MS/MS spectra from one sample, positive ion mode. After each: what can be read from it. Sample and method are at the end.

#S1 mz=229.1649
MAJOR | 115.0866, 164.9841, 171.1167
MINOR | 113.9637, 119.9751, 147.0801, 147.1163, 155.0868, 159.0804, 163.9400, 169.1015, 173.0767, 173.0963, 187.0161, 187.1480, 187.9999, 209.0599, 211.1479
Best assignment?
Ion formula C10H21N4O2+; adduct and structure open. A better scan would help confirm this. Much of the strong signal is not assigned to this ion. RT = 6.6 min

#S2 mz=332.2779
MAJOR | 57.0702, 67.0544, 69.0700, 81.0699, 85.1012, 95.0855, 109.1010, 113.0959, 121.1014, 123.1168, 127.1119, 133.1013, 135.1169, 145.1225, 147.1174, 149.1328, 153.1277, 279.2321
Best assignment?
Likely formula C18H34O4 ([M+NH4]+, ion C18H38NO4+). Confidence 0.75. RT = 6.6 min.
Peak formulas, by exact mass: 57.0702: C4H9+; 67.0544: C5H7+; 69.0700: C5H9+; 81.0699: C6H9+; 85.1012: C6H13+; 95.0855: C7H11+; 109.1010: C8H13+; 113.0959: C7H13O+; 121.1014: C9H13+; 123.1168: C9H15+; 127.1119: C8H15O+; 133.1013: C10H13+; 135.1169: C10H15+; 145.1225: C8H17O2+; 147.1174: C11H15+; 149.1328: C11H17+; 153.1277: C10H17O+; 279.2321: C18H31O2+ loss of 2 H2O + NH3

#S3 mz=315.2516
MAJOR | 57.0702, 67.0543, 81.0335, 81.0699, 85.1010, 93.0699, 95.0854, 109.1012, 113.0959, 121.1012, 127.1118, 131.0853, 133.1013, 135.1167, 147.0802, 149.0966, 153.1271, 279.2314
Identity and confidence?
Tentatively the lipid FA 18:1;O2 (C18H34O4, [M+H]+). Confidence 0.65. RT = 6.6 min.
Peak formulas, by exact mass: 57.0702: C4H9+; 67.0543: C5H7+; 81.0335: C5H5O+; 81.0699: C6H9+; 85.1010: C6H13+; 93.0699: C7H9+; 95.0854: C7H11+; 109.1012: C8H13+; 113.0959: C7H13O+; 121.1012: C9H13+; 127.1118: C8H15O+; 131.0853: C10H11+; 133.1013: C10H13+; 135.1167: C10H15+; 147.0802: C10H11O+; 149.0966: C10H13O+; 153.1271: C10H17O+; 279.2314: C18H31O2+ loss of 2 H2O

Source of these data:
Source: Mandrillus sphinx
Acquired on: Q Exactive
Study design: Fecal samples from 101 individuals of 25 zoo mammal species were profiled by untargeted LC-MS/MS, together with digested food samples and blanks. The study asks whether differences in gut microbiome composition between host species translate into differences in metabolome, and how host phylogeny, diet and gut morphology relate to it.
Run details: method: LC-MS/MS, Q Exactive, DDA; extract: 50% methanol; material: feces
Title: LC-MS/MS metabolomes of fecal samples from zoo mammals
